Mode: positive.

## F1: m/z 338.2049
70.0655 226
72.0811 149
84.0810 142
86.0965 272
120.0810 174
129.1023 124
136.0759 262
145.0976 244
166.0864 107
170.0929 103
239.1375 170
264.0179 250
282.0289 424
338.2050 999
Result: C15H29N3NaO4+; most likely C15H29N3O4 as [M+Na]+. No structure assigned. This scan alone may not settle the call. tR 1.1 min.
Annotated peaks: 338.2050 C15H29N3NaO4+ precursor; 239.1375 C10H20N2NaO3+; 170.0929 C7H12N3O2+; 166.0864 C9H12NO2+; 145.0976 C6H13N2O2+; 136.0759 C8H10NO+; 129.1023 C6H13N2O+; 120.0810 C8H10N+; 86.0965 C5H12N+; 84.0810 C5H10N+; 72.0811 C4H10N+; 70.0655 C4H8N+

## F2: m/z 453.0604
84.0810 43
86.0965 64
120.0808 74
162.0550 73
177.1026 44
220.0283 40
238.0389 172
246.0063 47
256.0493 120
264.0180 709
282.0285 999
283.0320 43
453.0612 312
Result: Candidate ion formulas, none certain: C18H17N2O10S+ 0.76. The first would be C18H16N2O10S as [M+H]+. Assuming C18H17N2O10S+: main product ions: 282.0285 C8H12NO8S+, 264.0180 C8H10NO7S+, 246.0063 C8H8NO6S+, 220.0283 C7H10NO5S+, 177.1026 C10H13N2O+, 162.0550 C9H8NO2+, 120.0808 C8H10N+, 84.0810 C5H10N+. tR 1.1 min.

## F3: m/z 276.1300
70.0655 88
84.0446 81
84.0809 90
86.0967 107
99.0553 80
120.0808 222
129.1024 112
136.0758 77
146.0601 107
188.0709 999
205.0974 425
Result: By mass alone: 136.0758 C8H10NO+, 120.0808 C8H10N+, 99.0553 C4H7N2O+, 70.0655 C4H8N+. Commonly read as 120.0808 (phenylalanine immonium), though other structures fit. tR 1.1 min.

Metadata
Source: Mus musculus
Instrument: Q Exactive
Preparation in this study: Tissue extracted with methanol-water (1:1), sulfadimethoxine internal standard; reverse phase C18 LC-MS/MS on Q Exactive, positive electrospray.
This injection: method: reverse phase C18, positive ESI, Q Exactive; extract: methanol-water (1:1); material: caecum
Title: ABX 3D Mouse Plates 1-16
